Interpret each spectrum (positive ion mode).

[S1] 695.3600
strong (>30%): 184.074 [C5H15NO4P+]
medium (5-30%): 145.975 163.926 185.078 188.798 205.122 [C13H17O2+] 237.106 643.785 645.752
weak (<5%): 95.927 129.914 137.102 329.744
-> Tentative composition C35H57N2O8P2+. This ion alone may not settle the call. (p = 0.55). It comes off at 8.1 min.

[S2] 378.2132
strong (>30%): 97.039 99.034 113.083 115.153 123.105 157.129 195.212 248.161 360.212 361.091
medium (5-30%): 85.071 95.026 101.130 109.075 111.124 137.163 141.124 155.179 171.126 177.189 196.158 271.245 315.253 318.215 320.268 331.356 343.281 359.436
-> Tentative composition C17H32NO8+. This scan alone may not settle the call. It comes off at 8.1 min.

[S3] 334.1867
strong (>30%): 97.065 [C6H9O+] 99.044 [C5H7O2+] 101.060 [C5H9O2+] 109.064 [C7H9O+] 113.060 [C6H9O2+] 115.076 [C6H11O2+] 123.080 [C8H11O+] 131.070 [C6H11O3+] 169.086 [C9H13O3+] 215.128 [C11H19O4+] 240.271 241.272
medium (5-30%): 91.054 [C7H7+] 156.202 171.102 [C9H15O3+] 174.839 231.935 274.338 330.751
-> Tentative composition C15H28NO7+. This spectrum alone may not be enough to confirm it. (p = 0.81). It comes off at 8.2 min.

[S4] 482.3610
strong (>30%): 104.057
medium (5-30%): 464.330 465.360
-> Tentative composition C24H53NO6P+. This scan alone may not settle the call. Some main peaks are unassigned, so the spectrum may be mixed. It comes off at 8.3 min.

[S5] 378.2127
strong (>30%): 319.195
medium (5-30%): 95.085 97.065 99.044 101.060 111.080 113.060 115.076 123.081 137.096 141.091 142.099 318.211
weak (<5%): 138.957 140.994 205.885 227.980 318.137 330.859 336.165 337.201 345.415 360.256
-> Tentative composition C17H32NO8+. This scan alone may not settle the call. It comes off at 8.3 min.

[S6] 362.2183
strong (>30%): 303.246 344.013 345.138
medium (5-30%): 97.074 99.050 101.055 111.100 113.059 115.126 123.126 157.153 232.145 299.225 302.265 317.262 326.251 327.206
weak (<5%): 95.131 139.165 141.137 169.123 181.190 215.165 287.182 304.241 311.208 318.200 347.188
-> The ion is C17H32NO7+. This scan alone may not settle the call. It comes off at 8.4 min.

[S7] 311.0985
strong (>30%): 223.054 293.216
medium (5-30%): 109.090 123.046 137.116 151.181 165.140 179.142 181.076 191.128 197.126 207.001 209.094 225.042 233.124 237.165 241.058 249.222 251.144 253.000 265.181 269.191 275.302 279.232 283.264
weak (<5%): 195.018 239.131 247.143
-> Reads as siloxane background ion. This scan alone may not settle the call. (p = 0.93). It comes off at 8.4 min.

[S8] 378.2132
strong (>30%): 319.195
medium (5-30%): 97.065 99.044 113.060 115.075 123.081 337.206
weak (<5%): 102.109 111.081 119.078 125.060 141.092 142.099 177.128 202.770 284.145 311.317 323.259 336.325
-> Small ions: 123.081 C8H11O+, 113.060 C6H9O2+, 99.044 C5H7O2+, 97.065 C6H9O+. It comes off at 8.4 min.

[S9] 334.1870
strong (>30%): 97.065 [C6H9O+] 99.044 [C5H7O2+] 101.060 [C5H9O2+] 109.064 [C7H9O+] 111.081 [C7H11O+] 113.060 [C6H9O2+] 115.075 [C6H11O2+] 131.071 [C6H11O3+] 169.087 [C9H13O3+] 215.129 [C11H19O4+]
medium (5-30%): 124.037 125.059 175.860 181.048 192.973 241.274 324.022
-> Tentative composition C15H28NO7+. This scan alone may not settle the call. (p = 0.85). It comes off at 8.5 min.

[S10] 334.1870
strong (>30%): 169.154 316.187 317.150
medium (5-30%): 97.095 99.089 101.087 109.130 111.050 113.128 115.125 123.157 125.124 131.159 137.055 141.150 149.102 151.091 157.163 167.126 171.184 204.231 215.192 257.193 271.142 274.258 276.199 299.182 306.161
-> Tentative composition C15H28NO7+. This scan alone may not settle the call. Some main peaks are unassigned, so the spectrum may be mixed. It comes off at 8.5 min.

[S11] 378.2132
strong (>30%): 97.065 [C6H9O+] 99.044 [C5H7O2+] 101.060 [C5H9O2+] 113.060 [C6H9O2+] 115.076 [C6H11O2+] 123.080 [C8H11O+] 141.091 [C8H13O2+] 319.193
medium (5-30%): 95.049 [C6H7O+] 111.046 141.050 165.094 173.017 216.049 286.027 360.297
-> Tentative composition C17H32NO8+. This spectrum alone may not be enough to confirm it. (p = 0.61). It comes off at 8.6 min.

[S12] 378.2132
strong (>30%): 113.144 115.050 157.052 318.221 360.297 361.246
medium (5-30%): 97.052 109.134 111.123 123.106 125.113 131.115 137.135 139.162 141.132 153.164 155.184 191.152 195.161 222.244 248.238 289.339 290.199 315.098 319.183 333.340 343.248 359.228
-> Small ions: 153.164 C11H21+, 115.050 C4H7N2O2+. It comes off at 8.6 min.

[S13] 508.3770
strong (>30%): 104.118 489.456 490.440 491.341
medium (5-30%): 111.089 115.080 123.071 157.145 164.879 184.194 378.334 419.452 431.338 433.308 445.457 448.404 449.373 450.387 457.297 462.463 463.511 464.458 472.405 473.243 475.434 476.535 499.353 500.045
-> Tentative composition C26H55NO6P+. This scan alone may not settle the call. It comes off at 8.6 min.

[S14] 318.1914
strong (>30%): 97.065 [C6H9O+] 99.044 [C5H7O2+] 115.076 [C6H11O2+]
medium (5-30%): 95.086 [C7H11+] 101.060 [C5H9O2+] 113.060 [C6H9O2+] 123.081 [C8H11O+] 125.060 [C7H9O2+] 127.076 [C7H11O2+] 141.091 [C8H13O2+] 157.087 [C8H13O3+] 169.086 [C9H13O3+]
weak (<5%): 107.085 109.065 [C7H9O+] 109.101 [C8H13+] 111.044 [C6H7O2+] 111.081 137.097 143.070 145.050 165.092 171.101 203.091 229.145 276.006
-> Likely formula C15H24O6 ([M+NH4]+, ion C15H28NO6+). (p = 0.88). It comes off at 8.6 min.
Candidates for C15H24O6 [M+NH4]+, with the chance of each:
- CC=COC1C(C2COC(C)(C)O2)OC2OC(C)(C)OC21: 11%
- other: 89%

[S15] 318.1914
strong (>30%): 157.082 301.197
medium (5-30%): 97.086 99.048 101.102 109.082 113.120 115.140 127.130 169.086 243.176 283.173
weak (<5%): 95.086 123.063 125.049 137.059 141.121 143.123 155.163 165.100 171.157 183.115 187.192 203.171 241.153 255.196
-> The ion is C15H28NO6+. This scan alone may not settle the call. Some main peaks are unassigned, so the spectrum may be mixed. It comes off at 8.6 min.

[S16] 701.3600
strong (>30%): 401.210 [C20H34O6P+]
medium (5-30%): 241.063 [C11H14O4P+] 245.095 [C11H18O4P+] 701.361 [C35H59O10P2+ precursor]
weak (<5%): 189.032 [C7H10O4P+] 301.157 371.200
-> Tentative composition C35H59O10P2+. (p = 0.75). It comes off at 8.6 min.

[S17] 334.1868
strong (>30%): 97.065 [C6H9O+] 99.044 [C5H7O2+] 101.060 [C5H9O2+] 109.065 [C7H9O+] 113.060 [C6H9O2+] 115.075 [C6H11O2+] 131.071 [C6H11O3+] 169.086 [C9H13O3+] 215.128 [C11H19O4+] 241.272
medium (5-30%): 91.055 [C7H7+] 95.085 [C7H11+] 111.080 [C7H11O+] 123.081 [C8H11O+] 128.896 136.844 157.088 [C11H11N+•] 173.926 215.107 [C14H15O2+] 316.193 316.227
-> The ion is C15H28NO7+. This scan alone may not settle the call. (p = 0.95). It comes off at 8.7 min.

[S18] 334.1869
strong (>30%): 97.065 [C6H9O+] 99.044 [C5H7O2+] 101.060 [C5H9O2+] 109.065 [C7H9O+] 113.060 [C6H9O2+] 115.076 [C6H11O2+] 131.071 [C6H11O3+] 169.086 [C9H13O3+] 215.129 [C11H19O4+]
medium (5-30%): 95.086 [C7H11+] 148.825 191.104 193.002 239.104 241.272 288.353 303.993
-> Likely formula C15H24O7 ([M+NH4]+, ion C15H28NO7+). This scan alone may not settle the call. (p = 0.74). It comes off at 8.8 min.

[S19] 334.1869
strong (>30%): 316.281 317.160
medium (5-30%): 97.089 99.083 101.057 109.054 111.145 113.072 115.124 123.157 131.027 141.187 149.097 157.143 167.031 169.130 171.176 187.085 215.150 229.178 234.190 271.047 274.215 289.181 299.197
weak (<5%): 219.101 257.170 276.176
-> Tentative composition C15H28NO7+. This scan alone may not settle the call. It comes off at 8.8 min.

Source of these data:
Sample origin: Homo sapiens
Instrument: LTQ Velos ETD
Method: LC-MS/MS lipidomics, positive mode
Material: blood plasma
Title: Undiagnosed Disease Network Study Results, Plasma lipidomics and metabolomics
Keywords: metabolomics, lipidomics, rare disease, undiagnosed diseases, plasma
